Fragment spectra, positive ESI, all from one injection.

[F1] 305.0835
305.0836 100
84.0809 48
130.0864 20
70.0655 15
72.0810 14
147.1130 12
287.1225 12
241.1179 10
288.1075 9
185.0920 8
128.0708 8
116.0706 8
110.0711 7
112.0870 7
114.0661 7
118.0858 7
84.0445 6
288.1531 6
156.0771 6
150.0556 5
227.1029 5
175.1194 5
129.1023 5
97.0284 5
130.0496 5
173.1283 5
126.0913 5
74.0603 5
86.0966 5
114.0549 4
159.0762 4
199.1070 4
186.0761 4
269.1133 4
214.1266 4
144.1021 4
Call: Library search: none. Formula: undetermined. Small ions: 159.0762 C6H11N2O3+, 130.0496 C5H8NO3+, 118.0858 C5H12NO2+, 112.0870 C5H10N3+, 110.0711 C5H8N3+, 97.0284 C5H5O2+, 86.0966 C5H12N+, 84.0809 C5H10N+, 84.0445 C4H6NO+, 74.0603 C3H8NO+, 72.0810 C4H10N+, 70.0655 C4H8N+. RT 0.3 min.

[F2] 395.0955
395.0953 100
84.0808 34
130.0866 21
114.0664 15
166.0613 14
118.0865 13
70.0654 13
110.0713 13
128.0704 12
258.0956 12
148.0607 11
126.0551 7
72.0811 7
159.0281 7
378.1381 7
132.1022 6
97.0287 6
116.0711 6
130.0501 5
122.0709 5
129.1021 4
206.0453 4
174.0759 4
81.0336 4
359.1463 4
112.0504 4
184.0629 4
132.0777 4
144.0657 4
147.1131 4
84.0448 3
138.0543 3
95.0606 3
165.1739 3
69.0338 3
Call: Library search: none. Formula candidates: C12H20N4O9P+ (score 0.12, explains 96%). Small ions: 147.1131 C6H15N2O2+, 144.0657 C6H10NO3+, 132.1022 C6H14NO2+, 130.0866 C6H12NO2+, 130.0501 C5H8NO3+, 126.0551 C6H8NO2+, 122.0709 C6H8N3+, 118.0865 C5H12NO2+, 116.0711 C5H10NO2+, 114.0664 C4H8N3O+, 112.0504 C4H6N3O+, 110.0713 C5H8N3+, 97.0287 C5H5O2+, 95.0606 C5H7N2+, 84.0808 C5H10N+, 84.0448 C4H6NO+, 81.0336 C5H5O+, 72.0811 C4H10N+, 70.0654 C4H8N+, 69.0338 C4H5O+. RT 0.3 min.

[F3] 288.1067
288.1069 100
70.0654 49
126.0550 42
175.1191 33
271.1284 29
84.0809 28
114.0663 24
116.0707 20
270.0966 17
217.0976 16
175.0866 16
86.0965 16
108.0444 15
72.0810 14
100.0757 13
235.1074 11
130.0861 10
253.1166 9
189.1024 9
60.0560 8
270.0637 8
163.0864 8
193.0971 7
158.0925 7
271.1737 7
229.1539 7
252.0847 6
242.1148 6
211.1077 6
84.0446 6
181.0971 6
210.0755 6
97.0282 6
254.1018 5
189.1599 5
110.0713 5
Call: Tentative composition C10H19NNaO7+. This ion alone may not settle the call. Confidence 0.63. RT 0.3 min.
Fragment ions: 288.1069: precursor; 210.0755: C10H12NO4+; 130.0861: C6H12NO2+; 126.0550: C6H8NO2+; 116.0707: C5H10NO2+; 108.0444: C6H6NO+; 100.0757: C5H10NO+; 97.0282: C5H5O2+; 86.0965: C5H12N+; 84.0809: C5H10N+; 84.0446: C4H6NO+; 72.0810: C4H10N+; 70.0654: C4H8N+

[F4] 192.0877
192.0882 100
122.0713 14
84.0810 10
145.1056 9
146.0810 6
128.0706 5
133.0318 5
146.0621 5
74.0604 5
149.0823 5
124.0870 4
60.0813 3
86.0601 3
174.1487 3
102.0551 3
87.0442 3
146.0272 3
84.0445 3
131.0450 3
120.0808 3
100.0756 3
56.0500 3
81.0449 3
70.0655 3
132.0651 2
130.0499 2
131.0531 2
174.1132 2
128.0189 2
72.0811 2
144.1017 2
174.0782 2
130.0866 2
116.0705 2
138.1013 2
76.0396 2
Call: Tentative composition C8H10N5O+. This ion alone may not settle the call. RT 0.3 min.

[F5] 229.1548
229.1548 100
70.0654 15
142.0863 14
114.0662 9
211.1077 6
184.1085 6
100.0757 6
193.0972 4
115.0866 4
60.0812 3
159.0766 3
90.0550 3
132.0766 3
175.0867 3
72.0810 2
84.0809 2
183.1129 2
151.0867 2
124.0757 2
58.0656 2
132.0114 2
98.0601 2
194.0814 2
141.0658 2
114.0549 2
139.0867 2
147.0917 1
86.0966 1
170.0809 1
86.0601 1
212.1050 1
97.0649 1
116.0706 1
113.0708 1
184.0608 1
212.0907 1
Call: Tentative composition C11H21N2O3+. Confidence 0.55. RT 0.4 min.
Fragment ions: 229.1548: precursor; 183.1129: C9H15N2O2+; 170.0809: C8H12NO3+; 159.0766: C6H11N2O3+; 151.0867: C8H11N2O+; 147.0917: C9H11N2+; 142.0863: C7H12NO2+; 141.0658: C6H9N2O2+; 139.0867: C7H11N2O+; 124.0757: C7H10NO+; 115.0866: C5H11N2O+; 114.0549: C5H8NO2+; 113.0708: C5H9N2O+; 100.0757: C5H10NO+; 98.0601: C5H8NO+; 97.0649: C6H9O+; 90.0550: C3H8NO2+; 86.0966: C5H12N+; 86.0601: C4H8NO+; 84.0809: C5H10N+; 72.0810: C4H10N+; 70.0654: C4H8N+; 60.0812: C3H10N+; 58.0656: C3H8N+

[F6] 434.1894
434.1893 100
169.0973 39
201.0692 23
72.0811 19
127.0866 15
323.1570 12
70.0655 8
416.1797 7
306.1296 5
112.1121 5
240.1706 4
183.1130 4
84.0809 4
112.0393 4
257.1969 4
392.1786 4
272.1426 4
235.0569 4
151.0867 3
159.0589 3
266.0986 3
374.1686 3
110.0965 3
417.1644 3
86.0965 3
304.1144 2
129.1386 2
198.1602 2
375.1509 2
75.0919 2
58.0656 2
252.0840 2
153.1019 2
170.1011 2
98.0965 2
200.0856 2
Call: C17H32N5O4S2+; most likely C17H31N5O4S2 as [M+H]+. No structure assigned. Confidence 0.87. RT 0.4 min.
Fragment ions: 434.1893: precursor; 417.1644: C17H29N4O4S2+; 416.1797: C17H30N5O3S2+; 392.1786: C15H30N5O3S2+; 375.1509: C15H27N4O3S2+; 374.1686: C15H28N5O2S2+; 323.1570: C12H27N4O2S2+; 306.1296: C12H24N3O2S2+; 304.1144: C12H22N3O2S2+; 272.1426: C12H22N3O2S+; 266.0986: C9H20N3O2S2+; 257.1969: C12H25N4O2+; 240.1706: C12H22N3O2+; 200.0856: C8H14N3OS+; 198.1602: C10H20N3O+; 183.1130: C9H15N2O2+; 169.0973: C8H13N2O2+; 159.0589: C6H11N2OS+; 153.1019: C8H13N2O+; 151.0867: C8H11N2O+; 129.1386: C7H17N2+; 127.0866: C6H11N2O+; 112.1121: C7H14N+; 112.0393: C5H6NO2+; 110.0965: C7H12N+; 98.0965: C6H12N+; 86.0965: C5H12N+; 84.0809: C5H10N+; 75.0919: C3H11N2+; 72.0811: C4H10N+; 70.0655: C4H8N+; 58.0656: C3H8N+

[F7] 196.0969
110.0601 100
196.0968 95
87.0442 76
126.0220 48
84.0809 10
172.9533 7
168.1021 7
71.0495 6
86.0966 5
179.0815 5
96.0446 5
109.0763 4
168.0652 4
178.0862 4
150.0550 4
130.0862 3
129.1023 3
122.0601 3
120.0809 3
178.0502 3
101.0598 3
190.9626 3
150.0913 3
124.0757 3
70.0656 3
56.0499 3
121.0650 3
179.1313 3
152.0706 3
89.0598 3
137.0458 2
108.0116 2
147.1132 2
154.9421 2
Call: C10H14NO3+; most likely C10H13NO3 as [M+H]+. No structure assigned. Confidence 0.85. RT 0.4 min.
Fragment ions: 196.0968: precursor; 168.1021: C9H14NO2+; 110.0601: C6H8NO+; 96.0446: C5H6NO+; 87.0442: C4H7O2+; 84.0809: C5H10N+; 71.0495: C4H7O+

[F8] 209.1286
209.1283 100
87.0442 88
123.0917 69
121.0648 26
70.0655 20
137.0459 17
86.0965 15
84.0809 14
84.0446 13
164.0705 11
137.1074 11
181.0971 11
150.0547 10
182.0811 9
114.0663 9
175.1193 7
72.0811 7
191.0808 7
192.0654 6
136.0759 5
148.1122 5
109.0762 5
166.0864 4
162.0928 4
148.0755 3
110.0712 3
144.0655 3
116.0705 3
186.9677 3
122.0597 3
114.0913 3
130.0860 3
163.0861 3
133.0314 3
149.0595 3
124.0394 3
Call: Tentative composition C11H17N2O2+. Confidence 0.50. RT 0.4 min.
Fragment ions: 209.1283: precursor; 181.0971: C9H13N2O2+; 166.0864: C9H12NO2+; 164.0705: C9H10NO2+; 150.0547: C8H8NO2+; 148.1122: C10H14N+; 137.1074: C8H13N2+; 136.0759: C8H10NO+; 123.0917: C7H11N2+; 121.0648: C8H9O+; 109.0762: C6H9N2+; 87.0442: C4H7O2+; 86.0965: C5H12N+; 84.0809: C5H10N+; 84.0446: C4H6NO+; 72.0811: C4H10N+; 70.0655: C4H8N+
